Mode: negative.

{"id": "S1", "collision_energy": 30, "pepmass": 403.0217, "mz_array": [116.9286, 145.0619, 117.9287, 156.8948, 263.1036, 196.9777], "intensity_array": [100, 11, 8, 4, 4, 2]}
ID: Reads as inorganic or metal-containing ion.

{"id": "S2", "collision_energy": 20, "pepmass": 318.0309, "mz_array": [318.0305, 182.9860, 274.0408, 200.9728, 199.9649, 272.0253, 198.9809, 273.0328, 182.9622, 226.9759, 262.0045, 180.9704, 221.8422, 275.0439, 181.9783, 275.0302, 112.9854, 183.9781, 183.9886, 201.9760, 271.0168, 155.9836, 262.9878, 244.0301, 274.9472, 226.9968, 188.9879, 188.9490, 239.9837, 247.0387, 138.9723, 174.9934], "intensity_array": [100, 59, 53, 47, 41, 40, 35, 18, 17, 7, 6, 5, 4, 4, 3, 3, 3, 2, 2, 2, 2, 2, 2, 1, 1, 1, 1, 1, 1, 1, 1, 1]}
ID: Reads as inorganic or metal-containing ion.

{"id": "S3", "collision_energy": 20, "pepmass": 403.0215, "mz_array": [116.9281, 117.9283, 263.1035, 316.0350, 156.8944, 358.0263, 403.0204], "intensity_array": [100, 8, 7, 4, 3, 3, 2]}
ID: Reads as inorganic or metal-containing ion.

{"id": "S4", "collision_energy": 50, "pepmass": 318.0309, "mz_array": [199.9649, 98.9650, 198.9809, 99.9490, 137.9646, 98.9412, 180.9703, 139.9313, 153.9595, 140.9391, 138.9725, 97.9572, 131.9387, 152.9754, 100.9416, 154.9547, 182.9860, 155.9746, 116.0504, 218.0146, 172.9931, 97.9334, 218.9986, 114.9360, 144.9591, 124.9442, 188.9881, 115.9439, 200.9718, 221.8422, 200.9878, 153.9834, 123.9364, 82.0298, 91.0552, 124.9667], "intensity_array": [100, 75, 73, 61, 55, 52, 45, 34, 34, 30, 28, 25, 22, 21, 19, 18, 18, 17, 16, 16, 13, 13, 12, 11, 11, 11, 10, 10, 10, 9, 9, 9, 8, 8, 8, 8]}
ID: Ion formula probably C13H14Cl2NO4-.
Fragment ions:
- 82.0298 = C4H4NO-
- 91.0552 = C7H7-
- 97.9572 = CH2Cl2N-
- 98.9412 = CHCl2O-
- 98.9650 = C4ClO-
- 114.9360 = CHCl2O2-
- 116.0504 = C8H6N-
- 123.9364 = C2Cl2NO-
- 138.9725 = C4H5Cl2O-
- 139.9313 = C2Cl2NO2-
- 153.9834 = C4H6Cl2NO-
- 172.9931 = C8H7Cl2-
- 182.9860 = C8H4ClO3-
- 188.9881 = C8H7Cl2O-
- 198.9809 = C8H4ClO4-
- 200.9718 = C5H7Cl2O4-
- 218.0146 = C9H10Cl2NO-
- 218.9986 = C9H9Cl2O2- (C4H5NO2 lost)

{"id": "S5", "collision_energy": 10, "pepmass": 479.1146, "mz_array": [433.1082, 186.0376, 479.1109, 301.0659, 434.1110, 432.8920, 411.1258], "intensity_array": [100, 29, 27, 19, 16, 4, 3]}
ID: Ion formula probably C16H20N6NaO10-. Another ion of the same compound would help confirm this.
Fragment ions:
- 186.0376 = C5H9NNaO5-
- 433.1082 = C15H18N6NaO8- (CH2O2 lost)
- 479.1109 = C16H20N6NaO10- (precursor)

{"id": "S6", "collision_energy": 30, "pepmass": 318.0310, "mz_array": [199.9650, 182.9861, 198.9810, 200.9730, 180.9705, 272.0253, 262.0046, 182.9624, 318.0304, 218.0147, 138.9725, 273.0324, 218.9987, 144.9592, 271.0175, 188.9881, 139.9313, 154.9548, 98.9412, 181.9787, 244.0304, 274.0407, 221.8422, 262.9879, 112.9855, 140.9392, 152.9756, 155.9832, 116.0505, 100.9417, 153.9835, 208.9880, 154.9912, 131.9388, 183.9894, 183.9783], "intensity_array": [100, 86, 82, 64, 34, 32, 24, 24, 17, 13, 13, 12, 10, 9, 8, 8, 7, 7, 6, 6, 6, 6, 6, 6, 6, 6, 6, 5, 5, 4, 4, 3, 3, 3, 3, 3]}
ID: Reads as inorganic or metal-containing ion.

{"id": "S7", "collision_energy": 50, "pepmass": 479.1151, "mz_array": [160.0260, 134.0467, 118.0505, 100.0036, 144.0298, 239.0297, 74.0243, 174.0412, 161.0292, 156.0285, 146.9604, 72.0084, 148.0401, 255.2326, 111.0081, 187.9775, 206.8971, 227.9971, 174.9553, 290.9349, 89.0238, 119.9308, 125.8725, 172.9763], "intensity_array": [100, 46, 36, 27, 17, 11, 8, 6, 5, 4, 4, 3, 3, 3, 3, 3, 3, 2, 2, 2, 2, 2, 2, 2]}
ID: Likely N6-Threonylcarbamoyladenosine, CC(O)C(NC(=O)Nc1ncnc2c1ncn2C1OC(CO)C(O)C1O)C(=O)O (C15H20N6O8, [M-H+HCOONa]-). Another ion of the same compound would help confirm this.
Fragment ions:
- 74.0243 = C2H4NO2- glycinate
- 100.0036 = C3H2NO3-
- 118.0505 = C4H8NO3-
- 134.0467 = C5H4N5- deprotonated adenine

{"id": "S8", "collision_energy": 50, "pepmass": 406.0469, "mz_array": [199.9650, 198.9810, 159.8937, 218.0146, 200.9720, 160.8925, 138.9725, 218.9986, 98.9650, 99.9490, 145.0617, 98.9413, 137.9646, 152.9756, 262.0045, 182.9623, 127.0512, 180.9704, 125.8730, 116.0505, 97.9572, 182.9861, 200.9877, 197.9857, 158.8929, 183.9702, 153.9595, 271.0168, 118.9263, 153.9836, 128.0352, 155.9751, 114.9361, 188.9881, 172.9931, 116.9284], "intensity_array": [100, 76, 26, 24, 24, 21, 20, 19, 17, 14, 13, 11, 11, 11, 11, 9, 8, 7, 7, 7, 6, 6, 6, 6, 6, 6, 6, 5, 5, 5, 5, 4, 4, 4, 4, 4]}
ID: Reads as inorganic or metal-containing ion.

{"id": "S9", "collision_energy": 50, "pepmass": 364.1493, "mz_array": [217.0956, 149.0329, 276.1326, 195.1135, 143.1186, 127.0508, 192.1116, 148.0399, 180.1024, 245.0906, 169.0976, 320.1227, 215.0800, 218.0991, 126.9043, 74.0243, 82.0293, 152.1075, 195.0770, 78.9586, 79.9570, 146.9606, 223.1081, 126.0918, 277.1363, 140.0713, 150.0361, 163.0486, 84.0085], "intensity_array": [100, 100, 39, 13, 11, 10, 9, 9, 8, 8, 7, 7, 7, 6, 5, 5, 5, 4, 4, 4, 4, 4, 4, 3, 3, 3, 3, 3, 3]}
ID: Low-mass fragments fit 143.1186 C7H15N2O-, 127.0508 C5H7N2O2-. Candidate ion formulas, none certain: C15H21F3N3O4- (score 0.10, explains 94%). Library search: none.

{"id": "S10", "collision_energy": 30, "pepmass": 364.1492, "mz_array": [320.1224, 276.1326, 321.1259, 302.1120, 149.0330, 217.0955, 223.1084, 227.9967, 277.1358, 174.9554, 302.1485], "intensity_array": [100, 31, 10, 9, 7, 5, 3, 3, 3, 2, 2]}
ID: Candidate ion formulas, none certain: C15H21F3N3O4- (score 0.27, explains 79%). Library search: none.

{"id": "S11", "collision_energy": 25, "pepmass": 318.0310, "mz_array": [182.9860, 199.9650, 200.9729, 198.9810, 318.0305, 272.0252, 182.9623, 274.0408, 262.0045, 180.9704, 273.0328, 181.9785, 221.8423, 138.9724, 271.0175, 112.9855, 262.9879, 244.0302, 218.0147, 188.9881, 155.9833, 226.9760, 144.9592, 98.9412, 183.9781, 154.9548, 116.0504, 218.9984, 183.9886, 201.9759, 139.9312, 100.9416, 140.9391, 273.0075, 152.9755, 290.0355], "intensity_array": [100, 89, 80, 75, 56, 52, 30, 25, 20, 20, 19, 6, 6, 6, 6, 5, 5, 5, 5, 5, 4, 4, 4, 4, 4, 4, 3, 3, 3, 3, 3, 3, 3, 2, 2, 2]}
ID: Reads as inorganic or metal-containing ion.

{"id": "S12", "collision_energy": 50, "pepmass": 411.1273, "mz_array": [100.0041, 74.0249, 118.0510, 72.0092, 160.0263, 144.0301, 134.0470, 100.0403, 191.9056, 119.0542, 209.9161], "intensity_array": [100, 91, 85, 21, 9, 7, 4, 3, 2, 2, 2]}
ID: Likely N6-Threonylcarbamoyladenosine, CC(O)C(NC(=O)Nc1ncnc2c1ncn2C1OC(CO)C(O)C1O)C(=O)O (C15H20N6O8, [M-H]-).
Fragment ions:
- 72.0092 = C2H2NO2-
- 74.0249 = C2H4NO2- glycinate
- 100.0041 = C3H2NO3-
- 118.0510 = C4H8NO3-
- 144.0301 = C5H6NO4-
Structure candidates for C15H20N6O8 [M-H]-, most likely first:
- N6-Threonylcarbamoyladenosine, CC(O)C(NC(=O)Nc1ncnc2c1ncn2C1OC(CO)C(O)C1O)C(=O)O 0.85
- something else 0.15

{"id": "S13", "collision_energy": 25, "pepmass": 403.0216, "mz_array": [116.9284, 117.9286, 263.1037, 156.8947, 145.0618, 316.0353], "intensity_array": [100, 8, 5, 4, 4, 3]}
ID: Reads as inorganic or metal-containing ion.

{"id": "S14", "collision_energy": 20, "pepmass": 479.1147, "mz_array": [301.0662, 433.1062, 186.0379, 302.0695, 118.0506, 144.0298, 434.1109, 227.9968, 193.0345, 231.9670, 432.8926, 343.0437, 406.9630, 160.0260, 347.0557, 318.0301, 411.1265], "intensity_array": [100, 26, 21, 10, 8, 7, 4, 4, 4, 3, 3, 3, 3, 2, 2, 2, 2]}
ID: Ion formula probably C16H20N6NaO10-. Another ion of the same compound would help confirm this.
Fragment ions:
- 118.0506 = C4H8NO3-
- 186.0379 = C5H9NNaO5-

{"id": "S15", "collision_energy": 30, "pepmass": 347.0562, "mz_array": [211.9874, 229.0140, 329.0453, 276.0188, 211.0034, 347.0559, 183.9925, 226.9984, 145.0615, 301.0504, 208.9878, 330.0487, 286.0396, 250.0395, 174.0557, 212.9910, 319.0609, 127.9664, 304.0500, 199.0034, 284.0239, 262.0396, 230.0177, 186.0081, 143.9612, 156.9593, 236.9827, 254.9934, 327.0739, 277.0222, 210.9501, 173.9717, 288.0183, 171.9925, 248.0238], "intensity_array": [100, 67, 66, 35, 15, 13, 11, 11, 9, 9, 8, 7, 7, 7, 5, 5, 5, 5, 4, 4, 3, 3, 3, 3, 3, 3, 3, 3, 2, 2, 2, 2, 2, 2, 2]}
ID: Losses from the precursor: H2O to 329.0453. Low-mass fragments fit 145.0615 C5H9N2O3-. Candidate ion formulas, none certain: C12H15N2O8S- (score 0.32, explains 93%). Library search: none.

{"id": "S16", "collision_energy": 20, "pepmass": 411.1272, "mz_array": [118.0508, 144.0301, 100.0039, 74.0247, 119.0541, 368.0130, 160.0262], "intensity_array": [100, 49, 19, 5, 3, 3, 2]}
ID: Likely N6-Threonylcarbamoyladenosine, CC(O)C(NC(=O)Nc1ncnc2c1ncn2C1OC(CO)C(O)C1O)C(=O)O (C15H20N6O8, [M-H]-). Likely class: Purine nucleosides.
Fragment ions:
- 74.0247 = C2H4NO2- glycinate
- 100.0039 = C3H2NO3-
- 118.0508 = C4H8NO3-
- 144.0301 = C5H6NO4-
Structure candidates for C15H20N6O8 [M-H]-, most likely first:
- N6-Threonylcarbamoyladenosine, CC(O)C(NC(=O)Nc1ncnc2c1ncn2C1OC(CO)C(O)C1O)C(=O)O 0.86
- something else 0.14

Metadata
Organism listed for the study: Homo sapiens
Title: Recurrent unidentified spectra of human plasma (consensus spectra)
